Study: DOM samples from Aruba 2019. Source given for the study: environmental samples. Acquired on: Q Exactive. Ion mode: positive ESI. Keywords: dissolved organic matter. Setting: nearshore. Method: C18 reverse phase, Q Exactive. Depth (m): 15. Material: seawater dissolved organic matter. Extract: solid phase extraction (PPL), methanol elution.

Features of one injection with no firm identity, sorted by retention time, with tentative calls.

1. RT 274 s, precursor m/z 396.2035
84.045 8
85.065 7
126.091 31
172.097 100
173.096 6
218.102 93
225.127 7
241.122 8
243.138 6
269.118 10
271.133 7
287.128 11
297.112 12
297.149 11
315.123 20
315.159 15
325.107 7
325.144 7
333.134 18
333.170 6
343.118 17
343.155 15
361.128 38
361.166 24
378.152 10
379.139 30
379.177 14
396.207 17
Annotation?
Precursor loses NH3 to 379.177. Small ions: 172.097 C8H14NO3+, 126.091 C7H12NO+, 85.065 C5H9O+. Formula: undetermined. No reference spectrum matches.

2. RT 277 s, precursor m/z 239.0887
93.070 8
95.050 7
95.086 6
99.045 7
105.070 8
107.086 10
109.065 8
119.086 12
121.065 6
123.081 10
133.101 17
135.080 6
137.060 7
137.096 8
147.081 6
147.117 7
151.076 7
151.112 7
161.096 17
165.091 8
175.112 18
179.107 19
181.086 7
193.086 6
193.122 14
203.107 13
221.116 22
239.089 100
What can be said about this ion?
C10H16NaO5+; most likely C10H16O5 as [M+Na]+. No structure assigned. Another ion of the same compound would help confirm this. (p = 0.71).
Peak assignments: 239.089 = C10H16NaO5+ (precursor); 181.086 = C10H13O3+ (loss of H3NaO2); 165.091 = C10H13O2+ (loss of H3NaO3); 151.076 = C9H11O2+ (loss of CH5NaO3); 147.081 = C10H11O+ (loss of H5NaO4); 137.096 = C9H13O+; 137.060 = C8H9O2+; 135.080 = C9H11O+; 123.081 = C8H11O+; 121.065 = C8H9O+; 119.086 = C9H11+; 109.065 = C7H9O+; 107.086 = C8H11+; 105.070 = C8H9+; 99.045 = C5H7O2+; 95.086 = C7H11+; 95.050 = C6H7O+; 93.070 = C7H9+

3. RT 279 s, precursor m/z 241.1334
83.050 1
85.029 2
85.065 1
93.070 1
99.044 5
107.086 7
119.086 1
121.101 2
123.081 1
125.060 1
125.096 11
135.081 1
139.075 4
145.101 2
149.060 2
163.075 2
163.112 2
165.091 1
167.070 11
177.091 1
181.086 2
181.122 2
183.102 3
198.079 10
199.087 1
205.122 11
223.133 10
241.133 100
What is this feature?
Tentative composition C15H17N2O+.

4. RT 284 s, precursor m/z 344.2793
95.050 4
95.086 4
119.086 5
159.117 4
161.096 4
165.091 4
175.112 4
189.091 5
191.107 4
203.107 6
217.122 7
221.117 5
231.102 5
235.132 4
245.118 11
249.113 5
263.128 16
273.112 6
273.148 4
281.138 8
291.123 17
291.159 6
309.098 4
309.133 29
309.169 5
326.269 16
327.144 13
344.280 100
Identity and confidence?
Tentative composition C19H38NO4+.

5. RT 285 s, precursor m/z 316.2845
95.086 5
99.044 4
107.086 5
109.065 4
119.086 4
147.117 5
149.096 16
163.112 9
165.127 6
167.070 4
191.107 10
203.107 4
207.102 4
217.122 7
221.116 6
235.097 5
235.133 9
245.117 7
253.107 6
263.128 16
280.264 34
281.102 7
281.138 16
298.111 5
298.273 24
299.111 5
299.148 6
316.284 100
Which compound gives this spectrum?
C18H38NO3+; most likely C18H37NO3 as [M+H]+. No structure assigned.

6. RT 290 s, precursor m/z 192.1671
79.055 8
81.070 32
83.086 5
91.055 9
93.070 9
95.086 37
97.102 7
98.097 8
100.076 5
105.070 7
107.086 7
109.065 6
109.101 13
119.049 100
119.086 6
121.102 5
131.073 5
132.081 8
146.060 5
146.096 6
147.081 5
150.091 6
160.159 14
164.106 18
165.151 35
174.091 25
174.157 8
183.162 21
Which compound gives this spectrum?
Formula: undetermined. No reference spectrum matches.

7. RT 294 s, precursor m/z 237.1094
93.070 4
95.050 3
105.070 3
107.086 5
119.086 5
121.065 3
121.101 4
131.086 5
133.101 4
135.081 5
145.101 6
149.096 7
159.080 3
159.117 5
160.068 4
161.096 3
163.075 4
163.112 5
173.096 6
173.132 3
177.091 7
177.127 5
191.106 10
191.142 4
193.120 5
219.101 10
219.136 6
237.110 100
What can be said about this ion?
Tentative composition C11H18NaO4+. (p = 0.55).
Peak assignments: 237.110 = C11H18NaO4+ (precursor); 193.120 = C10H18NaO2+ (loss of CO2); 177.091 = C11H13O2+ (loss of H5NaO2); 163.112 = C11H15O+ (loss of H3NaO3); 163.075 = C10H11O2+ (loss of CH7NaO2); 161.096 = C11H13O+ (loss of H5NaO3); 159.080 = C11H11O+ (loss of H7NaO3); 149.096 = C10H13O+ (loss of CH5NaO3); 145.101 = C11H13+ (loss of H5NaO4); 135.081 = C9H11O+; 133.101 = C10H13+; 131.086 = C10H11+; 121.101 = C9H13+; 121.065 = C8H9O+; 119.086 = C9H11+; 107.086 = C8H11+; 105.070 = C8H9+; 95.050 = C6H7O+; 93.070 = C7H9+

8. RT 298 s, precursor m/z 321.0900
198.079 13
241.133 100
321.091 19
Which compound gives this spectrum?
Precursor loses SO3 to 241.133. Candidate ion formulas, none certain: C15H17N2O4S+, score 0.72. The first would be C15H16N2O4S as [M+H]+. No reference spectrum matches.

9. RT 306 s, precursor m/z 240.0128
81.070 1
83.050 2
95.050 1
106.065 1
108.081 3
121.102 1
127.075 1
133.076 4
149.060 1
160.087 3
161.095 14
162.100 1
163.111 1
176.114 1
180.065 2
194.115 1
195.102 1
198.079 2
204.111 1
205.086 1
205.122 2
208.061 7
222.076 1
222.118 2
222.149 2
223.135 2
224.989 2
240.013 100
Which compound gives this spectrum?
C9H11BrN3+; most likely C9H10BrN3 as [M+H]+. No structure assigned. (p = 0.87).
Peak assignments: 240.013 = C9H11BrN3+ (precursor); 224.989 = C8H8BrN3+•; 161.095 = C9H11N3+•; 160.087 = C9H10N3+ (loss of HBr); 133.076 = C8H9N2+; 108.081 = C7H10N+; 106.065 = C7H8N+; 81.070 = C6H9+

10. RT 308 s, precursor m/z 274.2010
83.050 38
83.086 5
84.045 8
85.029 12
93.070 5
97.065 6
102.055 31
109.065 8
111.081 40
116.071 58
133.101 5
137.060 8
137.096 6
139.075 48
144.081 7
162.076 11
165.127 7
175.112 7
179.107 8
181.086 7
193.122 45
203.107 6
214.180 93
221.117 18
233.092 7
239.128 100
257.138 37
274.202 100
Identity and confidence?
C14H28NO4+; most likely C14H27NO4 as [M+H]+. No structure assigned. Likely class: Carboxylic acids and derivatives. (p = 0.92).
Peak assignments: 274.202 = C14H28NO4+ (precursor); 214.180 = C12H24NO2+ (loss of C2H4O2); 193.122 = C12H17O2+ (loss of C2H11NO2); 179.107 = C11H15O2+ (loss of C3H13NO2); 175.112 = C12H15O+ (loss of C2H13NO3); 165.127 = C11H17O+; 162.076 = C6H12NO4+; 144.081 = C10H10N+; 139.075 = C8H11O2+; 137.096 = C9H13O+; 137.060 = C8H9O2+; 133.101 = C10H13+; 116.071 = C5H10NO2+; 111.081 = C7H11O+; 109.065 = C7H9O+; 102.055 = C4H8NO2+; 97.065 = C6H9O+; 93.070 = C7H9+; 85.029 = C4H5O2+; 84.045 = C4H6NO+; 83.086 = C6H11+; 83.050 = C5H7O+
Chance of each structure for C14H27NO4 [M+H]+: CCCCCC(CC)NC(C(=O)O)C(C)OC(C)=O (0.21); 3-[2-carboxyethyl(octyl)amino]propanoic acid, CCCCCCCCN(CCC(=O)O)CCC(=O)O (0.08); CCCCCC(CC)NC(CCCC(=O)O)C(=O)O (0.06); 3-[2-carboxyethyl(2-ethylhexyl)amino]propanoic acid, CCCCC(CC)CN(CCC(=O)O)CCC(=O)O (0.04); none of these (0.61)

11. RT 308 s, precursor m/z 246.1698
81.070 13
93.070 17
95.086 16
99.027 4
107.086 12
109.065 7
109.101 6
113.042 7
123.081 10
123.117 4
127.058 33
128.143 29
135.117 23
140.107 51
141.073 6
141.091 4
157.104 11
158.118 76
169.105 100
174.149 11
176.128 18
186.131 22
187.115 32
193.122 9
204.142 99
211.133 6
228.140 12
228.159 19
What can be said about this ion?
Composition C12H24NO4+; not identified further.

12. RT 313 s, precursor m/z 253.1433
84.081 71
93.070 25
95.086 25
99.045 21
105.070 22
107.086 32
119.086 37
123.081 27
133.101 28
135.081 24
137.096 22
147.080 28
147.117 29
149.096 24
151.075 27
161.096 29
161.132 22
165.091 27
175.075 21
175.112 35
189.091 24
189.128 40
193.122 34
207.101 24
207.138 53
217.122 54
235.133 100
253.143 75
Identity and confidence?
Precursor loses H2O to 235.133, 2 H2O to 217.122, CH2O2 to 207.138, CH2O2 + H2O to 189.128. Small ions: 161.096 C11H13O+, 149.096 C10H13O+, 147.117 C11H15+, 137.096 C9H13O+, 135.081 C9H11O+, 133.101 C10H13+, 123.081 C8H11O+, 119.086 C9H11+, 107.086 C8H11+, 105.070 C8H9+, 99.045 C5H7O2+, 95.086 C7H11+, 93.070 C7H9+, 84.081 C5H10N+. Formula: undetermined. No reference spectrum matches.

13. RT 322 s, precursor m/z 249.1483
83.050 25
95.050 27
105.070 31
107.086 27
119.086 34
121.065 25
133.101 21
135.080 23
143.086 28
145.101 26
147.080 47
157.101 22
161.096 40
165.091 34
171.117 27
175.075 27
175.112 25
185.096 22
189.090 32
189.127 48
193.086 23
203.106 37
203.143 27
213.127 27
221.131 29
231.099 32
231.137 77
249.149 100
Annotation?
C15H21O3+; most likely C15H20O3 as [M+H]+. No structure assigned. (p = 0.78).
Peak assignments: 249.149 = C15H21O3+ (precursor); 213.127 = C15H17O+ (loss of 2 H2O); 203.143 = C14H19O+ (loss of CH2O2); 203.106 = C13H15O2+ (loss of C2H6O); 193.086 = C11H13O3+ (loss of C4H8); 189.127 = C13H17O+ (loss of C2H4O2); 189.090 = C12H13O2+ (loss of C3H8O); 185.096 = C13H13O+ (loss of C2H8O2); 175.112 = C12H15O+ (loss of C3H6O2); 175.075 = C11H11O2+ (loss of C4H10O); 171.117 = C13H15+ (loss of C2H6O3); 165.091 = C10H13O2+ (loss of C5H8O); 161.096 = C11H13O+ (loss of C4H8O2); 157.101 = C12H13+ (loss of C3H8O3); 147.080 = C10H11O+; 145.101 = C11H13+; 143.086 = C11H11+; 135.080 = C9H11O+; 133.101 = C10H13+; 121.065 = C8H9O+; 119.086 = C9H11+; 107.086 = C8H11+; 105.070 = C8H9+; 95.050 = C6H7O+; 83.050 = C5H7O+

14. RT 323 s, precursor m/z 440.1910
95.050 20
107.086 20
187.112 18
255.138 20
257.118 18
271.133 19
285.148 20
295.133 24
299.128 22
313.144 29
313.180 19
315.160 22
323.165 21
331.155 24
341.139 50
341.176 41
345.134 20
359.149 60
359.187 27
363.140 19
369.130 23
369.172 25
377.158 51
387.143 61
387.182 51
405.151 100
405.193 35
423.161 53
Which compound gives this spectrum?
C21H30NO9+; most likely C21H26O9 as [M+NH4]+. No structure assigned. (p = 0.96).
Peak assignments: 387.143 = C21H23O7+ (loss of 2 H2O + NH3); 359.149 = C20H23O6+ (loss of CH7NO3); 345.134 = C19H21O6+ (loss of C2H9NO3); 341.139 = C20H21O5+ (loss of CH9NO4); 331.155 = C19H23O5+; 315.160 = C19H23O4+; 313.180 = C20H25O3+; 313.144 = C19H21O4+; 299.128 = C18H19O4+; 295.133 = C19H19O3+; 285.148 = C18H21O3+; 271.133 = C17H19O3+; 257.118 = C16H17O3+; 255.138 = C17H19O2+; 187.112 = C13H15O+; 107.086 = C8H11+; 95.050 = C6H7O+

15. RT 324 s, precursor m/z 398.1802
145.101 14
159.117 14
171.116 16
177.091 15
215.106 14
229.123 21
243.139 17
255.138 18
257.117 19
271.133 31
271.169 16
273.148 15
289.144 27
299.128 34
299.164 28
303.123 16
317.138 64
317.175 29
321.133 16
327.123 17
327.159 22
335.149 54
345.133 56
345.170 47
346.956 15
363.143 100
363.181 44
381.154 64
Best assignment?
C19H28NO8+; most likely C19H24O8 as [M+NH4]+. No structure assigned. (p = 0.97).
Peak assignments: 335.149 = C18H23O6+ (loss of CH5NO2); 327.123 = C19H19O5+ (loss of H9NO3); 321.133 = C17H21O6+ (loss of C2H7NO2); 317.138 = C18H21O5+ (loss of CH7NO3); 303.123 = C17H19O5+ (loss of C2H9NO3); 299.128 = C18H19O4+ (loss of CH9NO4); 289.144 = C17H21O4+; 273.148 = C17H21O3+; 271.169 = C18H23O2+; 271.133 = C17H19O3+; 257.117 = C16H17O3+; 255.138 = C17H19O2+; 243.139 = C16H19O2+; 229.123 = C15H17O2+; 215.106 = C14H15O2+; 177.091 = C11H13O2+; 171.116 = C13H15+; 159.117 = C12H15+; 145.101 = C11H13+
